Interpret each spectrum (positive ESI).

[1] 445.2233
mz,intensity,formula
361.1496,53,
333.0999,124,
315.0867,74,C12H20NaO6S+ (loss of C8H18O)
220.9729,902,C4H6NaO7S+
202.9621,999,C4H4NaO6S+
159.9036,50,
137.9774,44,
80.9478,44,
-> [M+Na]+ of C20H38O7S, probably Docusate, CCCCC(CC)COC(=O)CC(C(=O)OCC(CC)CCCC)S(=O)(=O)O. tR 8.6 min.
Candidates for C20H38O7S [M+Na]+, with the chance of each: Docusate, CCCCC(CC)COC(=O)CC(C(=O)OCC(CC)CCCC)S(=O)(=O)O, p=0.88; not listed, p=0.12

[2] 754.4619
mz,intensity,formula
674.5070,197,
657.4827,155,
287.2581,58,C17H35O3+
243.2320,55,C15H31O2+
177.1122,159,C8H17O4+
133.0860,497,C6H13O3+
117.0911,103,C6H13O2+
99.1169,41,C7H15+
89.0598,999,C4H9O2+
87.0443,104,C4H7O2+
85.1014,197,C6H13+
-> Ion C33H72NO15S+, likely [M+NH4]+ of C33H68O15S; structure open. tR 7.3 min.
Candidates for C33H68O15S [M+NH4]+, with the chance of each: CCCCCCCCCCCOCCOCCOCCOCCOCCOCCOCCOCCOCCOCCOCCOS(=O)(=O)O (in silico), p=0.16; not listed, p=0.84

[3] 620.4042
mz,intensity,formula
540.4473,144,
523.4208,508,C28H59O8+ (loss of H3NO3S)
329.3050,74,C20H41O3+
327.2013,122,C14H31O8+
285.2791,92,C18H37O2+
177.1122,186,C8H17O4+
133.0860,598,C6H13O3+
117.0910,59,C6H13O2+
97.1014,46,C7H13+
89.0598,999,C4H9O2+
85.1014,156,C6H13+
83.0858,48,C6H11+
-> Tentatively CCCCCCCCCCCCCCOCCOCCOCCOCCOCCOCCOCCOS(=O)(=O)O or a related isomer (C28H58O11S, [M+NH4]+). tR 8.1 min.
Candidates for C28H58O11S [M+NH4]+, with the chance of each: CCCCCCCCCCCCCCOCCOCCOCCOCCOCCOCCOCCOS(=O)(=O)O, p=0.43; not listed, p=0.57

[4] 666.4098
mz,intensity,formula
586.4528,230,
569.4260,303,C29H61O10+ (loss of H3NO3S)
415.2528,48,
287.2591,64,C17H35O3+
243.2321,76,C15H31O2+
177.1119,167,C8H17O4+
133.0860,641,C6H13O3+
117.0913,73,C6H13O2+
89.0598,999,C4H9O2+
87.0441,69,C4H7O2+
85.1012,211,C6H13+
-> Ion C29H64NO13S+, likely [M+NH4]+ of C29H60O13S; structure open. tR 6.9 min.
Candidates for C29H60O13S [M+NH4]+, with the chance of each: CCCCCCCCCCCOCCOCCOCCOCCOCCOCCOCCOCCOCCOS(=O)(=O)O (in silico), p=0.15; not listed, p=0.85

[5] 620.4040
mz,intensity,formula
540.4474,143,
523.4209,521,C28H59O8+ (loss of H3NO3S)
329.3053,74,C20H41O3+
327.2017,117,C14H31O8+
285.2789,92,C18H37O2+
177.1123,168,C8H17O4+
133.0860,601,C6H13O3+
117.0911,58,C6H13O2+
97.1013,56,C7H13+
89.0598,999,C4H9O2+
85.1014,157,C6H13+
83.0857,43,C6H11+
-> Tentatively CCCCCCCCCCCCCCOCCOCCOCCOCCOCCOCCOCCOS(=O)(=O)O or a related isomer (C28H58O11S, [M+NH4]+). tR 8.5 min.
Candidates for C28H58O11S [M+NH4]+, with the chance of each: CCCCCCCCCCCCCCOCCOCCOCCOCCOCCOCCOCCOS(=O)(=O)O, p=0.43; not listed, p=0.57

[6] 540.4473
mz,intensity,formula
523.4227,114,
327.2029,73,
285.2792,60,C18H37O2+
177.1122,186,
133.0860,594,
117.0910,64,C6H13O2+
111.1173,41,C8H15+
89.0599,999,
85.1013,164,C6H13+
-> Tentatively CCCCCCCCCCCCCCOCCOCCOCCOCCOCCOCCOCCO or a related isomer (C28H58O8, [M+NH4]+). tR 7.7 min.
Candidates for C28H58O8 [M+NH4]+, with the chance of each: CCCCCCCCCCCCCCOCCOCCOCCOCCOCCOCCOCCO, p=0.32; not listed, p=0.68

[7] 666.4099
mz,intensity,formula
586.4518,176,
569.4261,251,C29H61O10+ (loss of H3NO3S)
415.2526,68,
287.2587,49,C17H35O3+
243.2318,83,C15H31O2+
177.1124,153,C8H17O4+
133.0860,535,C6H13O3+
117.0915,73,C6H13O2+
89.0598,999,C4H9O2+
87.0443,59,C4H7O2+
85.1013,178,C6H13+
-> Ion C29H64NO13S+, likely [M+NH4]+ of C29H60O13S; structure open. tR 7.6 min.
Candidates for C29H60O13S [M+NH4]+, with the chance of each: CCCCCCCCCCCOCCOCCOCCOCCOCCOCCOCCOCCOCCOS(=O)(=O)O (in silico), p=0.15; not listed, p=0.85

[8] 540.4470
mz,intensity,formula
523.4208,118,C28H59O8+ (loss of NH3)
327.2019,62,C14H31O8+
285.2790,56,C18H37O2+
177.1123,143,
133.0860,575,
117.0912,43,C6H13O2+
97.1013,53,C7H13+
89.0598,999,
87.0442,42,C4H7O2+
85.1014,162,C6H13+
83.0857,50,C6H11+
-> Tentatively CCCCCCCCCCCCCCOCCOCCOCCOCCOCCOCCOCCO or a related isomer (C28H58O8, [M+NH4]+). tR 8.7 min.
Candidates for C28H58O8 [M+NH4]+, with the chance of each: CCCCCCCCCCCCCCOCCOCCOCCOCCOCCOCCOCCO, p=0.33; not listed, p=0.67

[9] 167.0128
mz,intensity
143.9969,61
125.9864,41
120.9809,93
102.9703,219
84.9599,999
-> Likely inorganic or metal-containing ion. tR 9.0 min.

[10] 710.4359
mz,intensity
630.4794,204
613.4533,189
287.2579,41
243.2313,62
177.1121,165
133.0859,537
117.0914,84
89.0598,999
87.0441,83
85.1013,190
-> Neutral losses: SO3 to 630.4794. Fragments with one fitting formula: 133.0859 C6H13O3+, 117.0914 C6H13O2+, 89.0598 C4H9O2+, 87.0441 C4H7O2+, 85.1013 C6H13+. tR 7.2 min.

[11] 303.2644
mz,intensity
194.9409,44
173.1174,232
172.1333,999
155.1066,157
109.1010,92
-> Candidate ion formulas, none certain: C16H35N2O3+ (83% of fragment height). The first would be C16H34N2O3 as [M+H]+. Under C16H35N2O3+: assigned ions: 173.1174 C9H17O3+, 172.1333 C9H18NO2+, 155.1066 C9H15O2+, 109.1010 C8H13+. tR 7.2 min.

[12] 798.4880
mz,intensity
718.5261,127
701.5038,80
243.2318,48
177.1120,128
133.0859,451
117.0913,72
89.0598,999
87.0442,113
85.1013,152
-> Fragments with one fitting formula: 133.0859 C6H13O3+, 117.0913 C6H13O2+, 89.0598 C4H9O2+, 87.0442 C4H7O2+, 85.1013 C6H13+. tR 7.8 min.

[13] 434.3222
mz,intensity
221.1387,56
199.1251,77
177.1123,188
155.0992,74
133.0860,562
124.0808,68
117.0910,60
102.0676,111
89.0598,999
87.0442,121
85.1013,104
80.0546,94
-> Fragments with one fitting formula: 133.0860 C6H13O3+, 117.0910 C6H13O2+, 89.0598 C4H9O2+, 87.0442 C4H7O2+, 85.1013 C6H13+. tR 7.5 min.

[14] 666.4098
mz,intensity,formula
586.4518,170,
569.4274,290,C29H61O10+ (loss of H3NO3S)
415.2541,44,C18H39O10+
287.2583,60,C17H35O3+
243.2321,93,C15H31O2+
221.1385,48,C10H21O5+
177.1124,172,C8H17O4+
133.0860,621,C6H13O3+
117.0909,62,C6H13O2+
97.1014,41,C7H13+
89.0598,999,C4H9O2+
87.0442,77,C4H7O2+
85.1014,217,C6H13+
-> Ion C29H64NO13S+, likely [M+NH4]+ of C29H60O13S; structure open. Likely class: Organic sulfuric acids and derivatives. tR 6.6 min.
Candidates for C29H60O13S [M+NH4]+, with the chance of each: CCCCCCCCCCCOCCOCCOCCOCCOCCOCCOCCOCCOCCOS(=O)(=O)O (in silico), p=0.15; not listed, p=0.85

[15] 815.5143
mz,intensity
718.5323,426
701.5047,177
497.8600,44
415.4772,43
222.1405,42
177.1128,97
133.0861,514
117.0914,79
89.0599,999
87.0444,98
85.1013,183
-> Fragments with one fitting formula: 133.0861 C6H13O3+, 117.0914 C6H13O2+, 89.0599 C4H9O2+, 87.0444 C4H7O2+, 85.1013 C6H13+. tR 7.9 min.

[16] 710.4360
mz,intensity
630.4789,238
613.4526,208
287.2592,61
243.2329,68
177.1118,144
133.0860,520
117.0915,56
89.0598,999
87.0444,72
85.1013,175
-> Neutral losses: SO3 to 630.4789. Fragments with one fitting formula: 133.0860 C6H13O3+, 117.0915 C6H13O2+, 89.0598 C4H9O2+, 87.0444 C4H7O2+, 85.1013 C6H13+. tR 8.0 min.

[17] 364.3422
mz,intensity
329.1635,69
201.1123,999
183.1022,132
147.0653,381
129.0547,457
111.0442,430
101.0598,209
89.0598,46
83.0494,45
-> Tentative composition C20H46NO4+. tR 9.0 min.

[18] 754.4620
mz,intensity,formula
674.5047,211,
657.4816,158,
287.2583,77,C17H35O3+
243.2323,73,C15H31O2+
177.1124,172,C8H17O4+
133.0861,639,C6H13O3+
117.0912,92,C6H13O2+
99.1170,44,C7H15+
89.0598,999,C4H9O2+
87.0443,105,C4H7O2+
85.1014,213,C6H13+
-> Ion C33H72NO15S+, likely [M+NH4]+ of C33H68O15S; structure open. tR 8.0 min.
Candidates for C33H68O15S [M+NH4]+, with the chance of each: CCCCCCCCCCCOCCOCCOCCOCCOCCOCCOCCOCCOCCOCCOCCOS(=O)(=O)O (in silico), p=0.16; not listed, p=0.84

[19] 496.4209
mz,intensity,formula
479.3959,168,C26H55O7+ (loss of NH3)
285.2787,74,
283.1753,113,C12H27O7+
177.1121,152,
133.0860,549,
97.1013,53,C7H13+
89.0598,999,
87.0440,49,C4H7O2+
85.1014,139,C6H13+
83.0857,42,C6H11+
-> Tentatively 3,6,9,12,15,18-Hexaoxadotriacontan-1-ol, CCCCCCCCCCCCCCOCCOCCOCCOCCOCCOCCO or a related isomer (C26H54O7, [M+NH4]+). tR 8.3 min.
Candidates for C26H54O7 [M+NH4]+, with the chance of each: 3,6,9,12,15,18-Hexaoxadotriacontan-1-ol, CCCCCCCCCCCCCCOCCOCCOCCOCCOCCOCCO, p=0.36; not listed, p=0.64

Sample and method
Source given for the study: environmental samples
Mass spectrometer: Q Exactive
Study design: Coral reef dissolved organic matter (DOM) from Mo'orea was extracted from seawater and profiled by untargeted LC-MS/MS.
Sample metadata: material: seawater DOM (PPL extract); setting: coral reef, Mo'orea; method: Q Exactive LC-MS/MS, PPL extract
Title: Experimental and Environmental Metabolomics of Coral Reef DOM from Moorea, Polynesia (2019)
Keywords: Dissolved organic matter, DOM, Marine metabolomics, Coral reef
